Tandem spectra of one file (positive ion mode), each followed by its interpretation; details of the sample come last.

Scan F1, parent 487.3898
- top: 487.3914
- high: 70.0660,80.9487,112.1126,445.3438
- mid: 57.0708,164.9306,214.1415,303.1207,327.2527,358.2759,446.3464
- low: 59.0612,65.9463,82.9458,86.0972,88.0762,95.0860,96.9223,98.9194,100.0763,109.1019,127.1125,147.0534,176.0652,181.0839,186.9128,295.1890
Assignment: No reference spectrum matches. Tentative formulas, best first: C30H51N2O3+ (44% of fragment height). Losses from the precursor: C3H6 to 445.3438. Fragments with one fitting formula: 127.1125 C8H15O+, 112.1126 C7H14N+, 109.1019 C8H13+, 100.0763 C5H10NO+, 95.0860 C7H11+, 88.0762 C4H10NO+, 86.0972 C5H12N+, 70.0660 C4H8N+, 59.0612 C2H7N2+. Commonly read as 70.0660 (proline immonium), though other structures fit. Elutes at 0.8 min.

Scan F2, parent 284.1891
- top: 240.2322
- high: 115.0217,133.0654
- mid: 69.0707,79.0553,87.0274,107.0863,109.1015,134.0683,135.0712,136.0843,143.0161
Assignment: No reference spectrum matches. No confident formula. Fragments with one fitting formula: 109.1015 C8H13+, 107.0863 C8H11+. Elutes at 1.0 min.

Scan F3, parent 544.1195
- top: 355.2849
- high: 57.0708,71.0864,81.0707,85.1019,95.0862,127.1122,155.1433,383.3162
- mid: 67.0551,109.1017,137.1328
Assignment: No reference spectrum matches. No confident formula. Fragments with one fitting formula: 127.1122 C8H15O+, 95.0862 C7H11+, 85.1019 C6H13+, 81.0707 C6H9+, 71.0864 C5H11+, 67.0551 C5H7+. Elutes at 7.6 min.

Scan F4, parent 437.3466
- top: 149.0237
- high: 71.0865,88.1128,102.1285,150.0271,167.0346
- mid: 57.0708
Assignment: Ion formula C26H46NO4+; adduct and structure open. Class: Benzene and substituted derivatives. What was isolated is the M+1 isotope of that ion. Confidence 0.95. Elutes at 10.4 min.

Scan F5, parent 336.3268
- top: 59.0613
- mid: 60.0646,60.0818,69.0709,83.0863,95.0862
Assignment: Tentative composition C22H42NO+. The call may need more than this one scan. Some main peaks are unassigned, so the spectrum may be mixed. Elutes at 15.4 min.

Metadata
Source: Homo sapiens
Preparation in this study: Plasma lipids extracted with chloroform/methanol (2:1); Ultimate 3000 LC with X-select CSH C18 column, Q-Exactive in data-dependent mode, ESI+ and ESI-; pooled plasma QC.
Sample metadata: extract: chloroform/methanol (2:1); method: positive mode (ESI+); material: plasma
Project: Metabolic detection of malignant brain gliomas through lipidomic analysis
Tags: Malignant brain gliomas, Lipidomics
Accession: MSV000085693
